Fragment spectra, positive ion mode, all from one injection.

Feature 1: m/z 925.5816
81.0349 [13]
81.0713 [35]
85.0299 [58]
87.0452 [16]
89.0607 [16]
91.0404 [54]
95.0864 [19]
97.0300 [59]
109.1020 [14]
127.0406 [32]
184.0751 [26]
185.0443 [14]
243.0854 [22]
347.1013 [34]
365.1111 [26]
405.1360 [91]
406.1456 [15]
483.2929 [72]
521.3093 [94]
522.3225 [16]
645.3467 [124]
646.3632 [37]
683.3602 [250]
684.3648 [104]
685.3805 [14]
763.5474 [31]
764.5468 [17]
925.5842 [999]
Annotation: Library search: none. Formula: undetermined. Fragments with one fitting formula: 109.1020 C8H13+, 95.0864 C7H11+, 89.0607 C4H9O2+. It comes off at 6.6 min.

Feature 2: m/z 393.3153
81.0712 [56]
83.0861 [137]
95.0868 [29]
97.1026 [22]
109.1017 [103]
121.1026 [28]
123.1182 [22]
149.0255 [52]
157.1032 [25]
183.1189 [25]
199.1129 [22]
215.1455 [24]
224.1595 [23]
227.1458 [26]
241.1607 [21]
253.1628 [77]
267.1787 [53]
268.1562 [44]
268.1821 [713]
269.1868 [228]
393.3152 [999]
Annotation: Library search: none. Formula: undetermined. Fragments with one fitting formula: 109.1017 C8H13+, 83.0861 C6H11+. It comes off at 6.6 min.

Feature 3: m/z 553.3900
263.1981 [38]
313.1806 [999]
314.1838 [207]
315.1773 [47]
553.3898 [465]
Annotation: Likely formula C30H58O5S ([M+Na]+, ion C30H58NaO5S+). Estimated probability 0.71. It comes off at 6.6 min.
Peak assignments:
- 313.1806 = C15H30NaO3S+
- 553.3898 = C30H58NaO5S+ (precursor)
Candidates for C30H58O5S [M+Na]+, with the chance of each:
- Didodecyl 3,3'-sulphinylbispropionate, CCCCCCCCCCCCOC(=O)CC[S+]([O-])CCC(=O)OCCCCCCCCCCCC (0.37)
- none of these (0.63)

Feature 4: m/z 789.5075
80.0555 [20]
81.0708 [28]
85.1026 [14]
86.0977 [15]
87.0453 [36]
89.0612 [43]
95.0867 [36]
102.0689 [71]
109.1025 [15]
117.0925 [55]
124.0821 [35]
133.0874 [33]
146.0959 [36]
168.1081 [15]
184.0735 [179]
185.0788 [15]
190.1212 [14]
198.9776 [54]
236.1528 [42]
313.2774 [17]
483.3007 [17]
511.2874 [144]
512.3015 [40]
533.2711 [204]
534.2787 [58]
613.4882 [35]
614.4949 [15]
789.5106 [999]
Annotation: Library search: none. Formula: undetermined. Fragments with one fitting formula: 81.0708 C6H9+. It comes off at 6.7 min.

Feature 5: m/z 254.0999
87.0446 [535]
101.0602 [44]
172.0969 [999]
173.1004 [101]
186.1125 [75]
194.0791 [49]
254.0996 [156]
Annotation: [M+Na]+ of C10H17NO5; best candidate, uncertain: 2-[acetyl(2-acetyloxyethyl)amino]ethyl acetate, CC(=O)OCCN(CCOC(C)=O)C(C)=O. Estimated probability 0.65. It comes off at 6.7 min.
Peak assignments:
- 87.0446 = C4H7O2+
- 101.0602 = C5H9O2+
- 172.0969 = C8H14NO3+
- 186.1125 = C9H16NO3+
- 194.0791 = C8H13NNaO3+
- 254.0996 = C10H17NNaO5+ (precursor)
Candidates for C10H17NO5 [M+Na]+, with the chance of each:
- 2-[acetyl(2-acetyloxyethyl)amino]ethyl acetate, CC(=O)OCCN(CCOC(C)=O)C(C)=O (0.65)
- none of these (0.35)

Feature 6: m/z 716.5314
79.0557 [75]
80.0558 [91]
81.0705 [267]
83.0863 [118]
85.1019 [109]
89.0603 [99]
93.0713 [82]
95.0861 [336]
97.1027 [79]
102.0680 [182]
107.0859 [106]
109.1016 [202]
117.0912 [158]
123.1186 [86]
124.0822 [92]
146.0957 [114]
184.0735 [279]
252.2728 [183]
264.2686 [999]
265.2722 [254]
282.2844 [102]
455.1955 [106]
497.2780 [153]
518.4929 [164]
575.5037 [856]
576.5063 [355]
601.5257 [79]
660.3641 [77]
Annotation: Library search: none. Formula: undetermined. Fragments with one fitting formula: 117.0912 C6H13O2+, 109.1016 C8H13+, 107.0859 C8H11+, 95.0861 C7H11+, 89.0603 C4H9O2+, 85.1019 C6H13+, 83.0863 C6H11+, 81.0705 C6H9+. It comes off at 6.7 min.

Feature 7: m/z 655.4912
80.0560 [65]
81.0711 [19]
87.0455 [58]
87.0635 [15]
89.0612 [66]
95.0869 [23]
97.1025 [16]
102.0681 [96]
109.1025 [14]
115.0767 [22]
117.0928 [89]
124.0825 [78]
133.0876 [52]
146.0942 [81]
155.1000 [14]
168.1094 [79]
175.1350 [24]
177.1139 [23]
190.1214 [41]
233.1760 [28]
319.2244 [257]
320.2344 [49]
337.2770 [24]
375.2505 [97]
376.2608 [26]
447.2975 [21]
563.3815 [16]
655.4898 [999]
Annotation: Ion formula probably C39H68NaO6+. Estimated probability 0.56. It comes off at 6.7 min.
Peak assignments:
- 81.0711 = C6H9+
- 109.1025 = C8H13+
- 233.1760 = C12H25O4+
- 319.2244 = C18H32NaO3+
- 375.2505 = C21H36NaO4+
- 655.4898 = C39H68NaO6+ (precursor)

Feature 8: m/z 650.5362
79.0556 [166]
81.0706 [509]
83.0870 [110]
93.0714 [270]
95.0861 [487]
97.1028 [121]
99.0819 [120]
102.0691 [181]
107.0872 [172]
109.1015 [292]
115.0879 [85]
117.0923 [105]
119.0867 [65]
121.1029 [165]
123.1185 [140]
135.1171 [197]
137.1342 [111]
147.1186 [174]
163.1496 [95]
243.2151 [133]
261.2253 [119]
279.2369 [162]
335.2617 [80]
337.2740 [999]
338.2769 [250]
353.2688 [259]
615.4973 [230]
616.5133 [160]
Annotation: Ion formula probably C39H72NO6+. It comes off at 6.7 min.
Peak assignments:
- 81.0706 = C6H9+
- 95.0861 = C7H11+
- 109.1015 = C8H13+
- 119.0867 = C9H11+
- 135.1171 = C10H15+
- 163.1496 = C12H19+
- 337.2740 = C21H37O3+
- 353.2688 = C21H37O4+
- 615.4973 = C39H67O5+

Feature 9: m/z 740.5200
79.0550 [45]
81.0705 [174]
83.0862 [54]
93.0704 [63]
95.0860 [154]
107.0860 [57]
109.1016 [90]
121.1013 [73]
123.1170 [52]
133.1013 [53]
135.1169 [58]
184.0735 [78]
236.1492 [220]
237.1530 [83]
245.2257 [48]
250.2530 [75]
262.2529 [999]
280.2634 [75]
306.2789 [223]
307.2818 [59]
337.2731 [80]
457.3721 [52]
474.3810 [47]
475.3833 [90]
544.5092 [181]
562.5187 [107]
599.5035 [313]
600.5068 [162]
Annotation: The ion is C41H75NO8P+. Class: Glycerophospholipids. This scan alone may not settle the call. Estimated probability 0.94. It comes off at 6.7 min.
Peak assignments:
- 79.0550 = C6H7+
- 81.0705 = C6H9+
- 83.0862 = C6H11+
- 93.0704 = C7H9+
- 95.0860 = C7H11+
- 107.0860 = C8H11+
- 109.1016 = C8H13+
- 121.1013 = C9H13+
- 123.1170 = C9H15+
- 133.1013 = C10H13+
- 135.1169 = C10H15+
- 184.0735 = C5H15NO4P+
- 236.1492 = C10H22NO5+
- 250.2530 = C17H32N+
- 262.2529 = C18H32N+
- 280.2634 = C18H34NO+
- 306.2789 = C20H36NO+
- 337.2731 = C21H37O3+
- 544.5092 = C36H66NO2+
- 562.5187 = C36H68NO3+
- 599.5035 = C39H67O4+

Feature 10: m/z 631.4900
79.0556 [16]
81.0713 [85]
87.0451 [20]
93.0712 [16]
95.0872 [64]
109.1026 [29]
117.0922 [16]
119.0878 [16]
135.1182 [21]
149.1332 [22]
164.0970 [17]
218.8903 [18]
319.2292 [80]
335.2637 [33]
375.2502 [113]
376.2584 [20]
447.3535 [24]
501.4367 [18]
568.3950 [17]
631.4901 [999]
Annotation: Ion formula probably C37H68NaO6+. It comes off at 6.8 min.

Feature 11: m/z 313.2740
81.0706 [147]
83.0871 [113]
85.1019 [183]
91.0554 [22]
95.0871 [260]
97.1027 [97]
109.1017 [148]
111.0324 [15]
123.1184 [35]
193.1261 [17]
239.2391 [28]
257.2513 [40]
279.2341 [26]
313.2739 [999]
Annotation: The ion is C19H37O3+. This scan alone may not settle the call. It comes off at 6.8 min.

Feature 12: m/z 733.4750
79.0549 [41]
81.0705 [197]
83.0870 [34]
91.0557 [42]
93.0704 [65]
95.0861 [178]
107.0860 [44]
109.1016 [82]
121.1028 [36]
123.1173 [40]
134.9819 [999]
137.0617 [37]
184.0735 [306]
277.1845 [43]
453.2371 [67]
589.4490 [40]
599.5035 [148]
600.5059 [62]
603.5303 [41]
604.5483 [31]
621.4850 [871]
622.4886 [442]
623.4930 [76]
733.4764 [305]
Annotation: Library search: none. Formula: undetermined. Fragments with one fitting formula: 109.1016 C8H13+, 95.0861 C7H11+, 93.0704 C7H9+, 81.0705 C6H9+. It comes off at 6.8 min.

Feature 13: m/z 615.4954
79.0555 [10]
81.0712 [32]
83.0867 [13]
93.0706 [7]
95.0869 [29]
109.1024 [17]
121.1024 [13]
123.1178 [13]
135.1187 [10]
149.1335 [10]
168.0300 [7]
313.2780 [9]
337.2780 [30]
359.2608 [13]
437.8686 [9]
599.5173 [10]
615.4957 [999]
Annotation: The ion is C37H68NaO5+. This scan alone may not settle the call. It comes off at 6.8 min.

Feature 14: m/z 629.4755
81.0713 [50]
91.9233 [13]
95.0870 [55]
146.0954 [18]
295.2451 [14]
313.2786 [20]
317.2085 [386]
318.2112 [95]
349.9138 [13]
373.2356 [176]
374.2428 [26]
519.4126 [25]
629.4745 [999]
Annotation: Ion formula probably C37H66NaO6+. It comes off at 6.8 min.
Peak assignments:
- 317.2085 = C18H30NaO3+
- 373.2356 = C21H34NaO4+
- 629.4745 = C37H66NaO6+ (precursor)

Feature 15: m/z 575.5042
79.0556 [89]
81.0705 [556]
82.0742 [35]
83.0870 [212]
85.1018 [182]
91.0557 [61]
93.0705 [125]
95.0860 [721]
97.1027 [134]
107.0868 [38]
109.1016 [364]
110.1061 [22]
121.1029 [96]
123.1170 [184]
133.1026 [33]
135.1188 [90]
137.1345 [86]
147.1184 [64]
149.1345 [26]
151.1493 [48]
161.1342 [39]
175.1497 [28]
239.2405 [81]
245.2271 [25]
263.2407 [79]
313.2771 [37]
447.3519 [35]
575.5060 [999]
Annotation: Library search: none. Candidate ion formulas, none certain: C37H67O4+ 0.79. If right, neutral C37H66O4, [M+H]+. If C37H67O4+: main product ions: 151.1493 C11H19+, 123.1170 C9H15+, 109.1016 C8H13+, 95.0860 C7H11+, 93.0705 C7H9+, 85.1018 C6H13+, 81.0705 C6H9+. It comes off at 6.8 min.

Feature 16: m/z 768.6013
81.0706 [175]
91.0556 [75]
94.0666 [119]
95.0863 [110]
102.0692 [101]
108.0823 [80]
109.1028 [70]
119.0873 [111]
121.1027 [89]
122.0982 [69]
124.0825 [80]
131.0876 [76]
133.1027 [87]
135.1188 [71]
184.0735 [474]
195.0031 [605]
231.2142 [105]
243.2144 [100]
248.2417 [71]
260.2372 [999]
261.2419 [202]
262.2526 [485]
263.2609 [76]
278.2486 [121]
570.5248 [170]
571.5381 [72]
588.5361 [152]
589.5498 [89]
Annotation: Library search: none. Formula: undetermined. Fragments with one fitting formula: 95.0863 C7H11+, 81.0706 C6H9+. It comes off at 6.9 min.

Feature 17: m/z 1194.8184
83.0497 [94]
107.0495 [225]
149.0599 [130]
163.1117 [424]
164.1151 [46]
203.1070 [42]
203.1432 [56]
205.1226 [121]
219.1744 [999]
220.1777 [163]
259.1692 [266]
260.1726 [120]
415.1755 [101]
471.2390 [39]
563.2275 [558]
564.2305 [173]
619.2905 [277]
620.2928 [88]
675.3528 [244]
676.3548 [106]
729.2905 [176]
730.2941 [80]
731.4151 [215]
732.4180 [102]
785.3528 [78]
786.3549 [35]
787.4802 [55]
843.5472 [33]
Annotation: [M+NH4]+ of C73H108O12, probably Antioxidant 1010, CC(C)(C)c1cc(CCC(=O)OCC(COC(=O)CCc2cc(C(C)(C)C)c(O)c(C(C)(C)C)c2)(COC(=O)CCc2cc(C(C)(C)C)c(O)c(C(C)(C)C)c2)COC(=O)CCc2cc(C(C)(C)C)c(O)c(C(C)(C)C)c2)cc(C(C)(C)C)c1O. Estimated probability 0.83. It comes off at 6.9 min.
Peak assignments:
- 83.0497 = C5H7O+
- 107.0495 = C7H7O+ hydroxybenzyl
- 149.0599 = C9H9O2+
- 163.1117 = C11H15O+
- 203.1070 = C13H15O2+
- 203.1432 = C14H19O+
- 205.1226 = C13H17O2+
- 219.1744 = C15H23O+ from *Cc1cc(C(C)(C)C)c(O)c(C(C)(C)C)c1
- 259.1692 = C17H23O2+
- 415.1755 = C23H27O7+
- 675.3528 = C40H51O9+
- 729.2905 = C41H45O12+
- 731.4151 = C44H59O9+
- 785.3528 = C45H53O12+
- 787.4802 = C48H67O9+
Candidates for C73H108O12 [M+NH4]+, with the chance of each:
- Antioxidant 1010, CC(C)(C)c1cc(CCC(=O)OCC(COC(=O)CCc2cc(C(C)(C)C)c(O)c(C(C)(C)C)c2)(COC(=O)CCc2cc(C(C)(C)C)c(O)c(C(C)(C)C)c2)COC(=O)CCc2cc(C(C)(C)C)c(O)c(C(C)(C)C)c2)cc(C(C)(C)C)c1O (0.83)
- none of these (0.17)

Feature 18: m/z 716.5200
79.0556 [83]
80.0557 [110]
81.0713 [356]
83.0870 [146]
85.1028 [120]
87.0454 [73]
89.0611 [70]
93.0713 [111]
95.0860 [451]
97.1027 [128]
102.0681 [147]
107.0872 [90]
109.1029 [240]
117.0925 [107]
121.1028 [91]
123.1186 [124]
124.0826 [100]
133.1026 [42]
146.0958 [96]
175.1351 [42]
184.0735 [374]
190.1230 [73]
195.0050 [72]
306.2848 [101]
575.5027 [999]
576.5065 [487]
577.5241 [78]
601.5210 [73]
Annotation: Ion formula probably C39H75NO8P+. Class: Glycerophospholipids. This scan alone may not settle the call. Estimated probability 0.89. It comes off at 6.9 min.
Peak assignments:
- 95.0860 = C7H11+
- 184.0735 = C5H15NO4P+
- 190.1230 = C12H16NO+
- 195.0050 = C5H8O6P+
- 575.5027 = C37H67O4+

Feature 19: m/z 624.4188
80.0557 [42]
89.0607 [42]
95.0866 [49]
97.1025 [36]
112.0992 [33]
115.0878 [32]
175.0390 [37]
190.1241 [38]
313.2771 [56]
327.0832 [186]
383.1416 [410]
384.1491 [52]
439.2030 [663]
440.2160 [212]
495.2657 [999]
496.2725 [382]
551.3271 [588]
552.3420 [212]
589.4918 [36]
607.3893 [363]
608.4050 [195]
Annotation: Ion formula probably C38H59NO4P+. It comes off at 7.0 min.

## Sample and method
Sample origin: Zea mays
MS platform: Q-Exactive
This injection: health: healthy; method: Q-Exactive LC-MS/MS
Dataset: 3D-Maize I
MassIVE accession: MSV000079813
